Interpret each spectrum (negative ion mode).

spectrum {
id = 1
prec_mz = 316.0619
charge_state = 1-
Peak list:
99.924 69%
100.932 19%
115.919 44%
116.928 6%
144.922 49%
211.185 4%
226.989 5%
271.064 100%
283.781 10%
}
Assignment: Reads as inorganic or metal-containing ion. (p = 0.80). Elutes at 1.5 min. Collision energy 21.5.

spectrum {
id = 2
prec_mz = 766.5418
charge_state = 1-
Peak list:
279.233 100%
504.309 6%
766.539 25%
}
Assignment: Ion C43H77NO8P-, likely [M-H]- of C43H78NO8P; structure open. (p = 0.99). Elutes at 11.6 min. Collision energy 21.5.
Candidates, with the chance of each: CCCCCC=CCC=CCCCCCCCC(=O)OCC(COP(=O)(O)OCCN(C)C)OC(=O)CCCCCCCC=CCC=CCCCCC as [M-H]- (20%); CCCCCC=CCC=CCCCCCCCC(=O)OCC(OC(=O)CCCCCCCC=CCC=CCCCCC)OP(=O)(O)OCC[N+](C)(C)C as [M-H]- (4%); none of these (76%)
Peaks: 279.233 C18H31O2-; 504.309 C25H47NO7P-; 766.539 C43H77NO8P- precursor

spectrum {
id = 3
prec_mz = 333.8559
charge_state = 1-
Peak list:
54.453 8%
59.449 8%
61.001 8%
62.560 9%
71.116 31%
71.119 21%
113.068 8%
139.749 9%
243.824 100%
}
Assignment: Reads as inorganic or metal-containing ion. A better scan would help confirm this. (p = 0.78). Elutes at 15.0 min. Collision energy 21.5.

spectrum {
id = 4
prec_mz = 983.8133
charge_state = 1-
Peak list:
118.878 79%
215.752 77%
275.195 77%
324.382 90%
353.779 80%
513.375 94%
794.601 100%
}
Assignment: Ion formula probably C58H111O11-. Much of the strong signal is not assigned to this ion. Elutes at 16.2 min. Collision energy 21.5.

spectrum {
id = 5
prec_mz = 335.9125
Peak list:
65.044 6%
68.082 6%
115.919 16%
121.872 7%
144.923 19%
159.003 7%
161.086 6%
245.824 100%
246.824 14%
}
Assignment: Reads as inorganic or metal-containing ion. (p = 0.80). Elutes at 19.1 min. Collision energy 21.5.

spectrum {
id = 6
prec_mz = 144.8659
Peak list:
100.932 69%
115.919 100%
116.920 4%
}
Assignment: Reads as inorganic or metal-containing ion. (p = 0.80) The spectrum may be mixed. Elutes at 20.5 min. Collision energy 21.5.

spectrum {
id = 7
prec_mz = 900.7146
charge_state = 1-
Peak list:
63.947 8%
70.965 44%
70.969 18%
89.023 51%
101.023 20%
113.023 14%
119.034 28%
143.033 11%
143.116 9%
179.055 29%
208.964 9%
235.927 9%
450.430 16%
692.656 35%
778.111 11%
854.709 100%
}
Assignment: Composition C51H98NO11-; not identified further. Elutes at 22.1 min. Collision energy 21.5.

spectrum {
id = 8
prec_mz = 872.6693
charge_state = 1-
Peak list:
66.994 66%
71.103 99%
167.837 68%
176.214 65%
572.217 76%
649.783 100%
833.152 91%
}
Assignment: Ion formula probably C53H91O9-. What was isolated is the M+1 isotope of that ion. Elutes at 23.0 min. Collision energy 21.5.

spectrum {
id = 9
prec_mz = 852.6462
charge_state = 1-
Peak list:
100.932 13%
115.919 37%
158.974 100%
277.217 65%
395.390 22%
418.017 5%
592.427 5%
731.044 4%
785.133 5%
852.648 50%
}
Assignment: Composition C49H91NO8P-; not identified further. A better scan would help confirm this. Much of the strong signal is not assigned to this ion. Elutes at 23.4 min. Collision energy 21.5.

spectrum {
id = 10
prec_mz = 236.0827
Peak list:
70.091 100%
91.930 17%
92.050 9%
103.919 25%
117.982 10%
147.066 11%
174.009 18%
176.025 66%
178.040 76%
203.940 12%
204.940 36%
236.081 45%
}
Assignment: No confident match or formula. The spectrum may be mixed. Elutes at 24.6 min. Collision energy 21.5.

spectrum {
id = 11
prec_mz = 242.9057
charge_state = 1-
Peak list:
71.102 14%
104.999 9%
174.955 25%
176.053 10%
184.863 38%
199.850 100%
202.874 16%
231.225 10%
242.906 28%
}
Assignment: Reads as inorganic or metal-containing ion. (p = 0.80). Elutes at 24.6 min. Collision energy 21.5.

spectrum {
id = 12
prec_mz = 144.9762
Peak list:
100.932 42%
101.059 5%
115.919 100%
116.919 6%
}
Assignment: Reads as inorganic or metal-containing ion. (p = 0.80) The spectrum may be mixed. Elutes at 25.1 min. Collision energy 21.5.

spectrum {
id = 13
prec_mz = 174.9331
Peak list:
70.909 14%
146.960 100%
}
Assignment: Reads as inorganic or metal-containing ion. (p = 0.65) The spectrum may be mixed. Elutes at 25.2 min. Collision energy 21.5.

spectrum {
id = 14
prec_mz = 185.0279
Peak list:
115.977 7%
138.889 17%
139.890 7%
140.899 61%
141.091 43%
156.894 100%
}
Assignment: Reads as inorganic or metal-containing ion. (p = 0.65) The spectrum may be mixed. Elutes at 25.2 min. Collision energy 21.5.

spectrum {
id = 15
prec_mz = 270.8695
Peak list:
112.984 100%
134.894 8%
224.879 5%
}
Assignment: Reads as inorganic or metal-containing ion. (p = 0.80) The spectrum may be mixed. Elutes at 28.5 min. Collision energy 21.5.

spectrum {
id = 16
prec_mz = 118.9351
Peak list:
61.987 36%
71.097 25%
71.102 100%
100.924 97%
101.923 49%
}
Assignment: Reads as inorganic or metal-containing ion. (p = 0.65) The spectrum may be mixed. Elutes at 29.1 min. Collision energy 21.5.

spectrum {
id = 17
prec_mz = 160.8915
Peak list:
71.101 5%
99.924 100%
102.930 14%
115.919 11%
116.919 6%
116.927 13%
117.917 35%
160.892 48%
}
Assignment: Reads as inorganic or metal-containing ion. (p = 0.80) The spectrum may be mixed. Elutes at 31.5 min. Collision energy 21.5.

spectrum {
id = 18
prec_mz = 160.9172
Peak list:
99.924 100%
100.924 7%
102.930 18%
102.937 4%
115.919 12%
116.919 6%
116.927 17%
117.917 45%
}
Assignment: Reads as inorganic or metal-containing ion. (p = 0.80) The spectrum may be mixed. Elutes at 33.2 min. Collision energy 21.5.

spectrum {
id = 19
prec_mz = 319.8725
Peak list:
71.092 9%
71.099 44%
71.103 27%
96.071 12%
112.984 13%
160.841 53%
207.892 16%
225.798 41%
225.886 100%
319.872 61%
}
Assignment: Reads as inorganic or metal-containing ion. (p = 0.80). Elutes at 33.2 min. Collision energy 21.5.

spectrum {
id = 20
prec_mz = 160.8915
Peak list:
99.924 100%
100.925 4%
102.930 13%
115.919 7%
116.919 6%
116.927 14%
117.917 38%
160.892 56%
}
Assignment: Reads as inorganic or metal-containing ion. (p = 0.80) The spectrum may be mixed. Elutes at 36.0 min. Collision energy 21.5.

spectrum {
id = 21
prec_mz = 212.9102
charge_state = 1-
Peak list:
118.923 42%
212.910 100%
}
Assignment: Reads as inorganic or metal-containing ion. (p = 0.80). Elutes at 39.2 min. Collision energy 21.5.

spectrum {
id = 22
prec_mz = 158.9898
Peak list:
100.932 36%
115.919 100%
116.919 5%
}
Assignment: Reads as inorganic or metal-containing ion. (p = 0.80) The spectrum may be mixed. Elutes at 39.7 min. Collision energy 21.5.

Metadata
Source: Solanum lycopersicum
Mass spectrometer: Thermo Q Exactive Plus Orbitrap
Study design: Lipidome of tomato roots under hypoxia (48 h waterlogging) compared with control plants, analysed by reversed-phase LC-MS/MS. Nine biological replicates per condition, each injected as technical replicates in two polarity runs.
Sample: strain: Moneymaker; material: roots; method: C30 reversed phase, negative mode; extract: isopropanol/chloroform/methanol lipid extraction; treatment: control (no waterlogging)
Title: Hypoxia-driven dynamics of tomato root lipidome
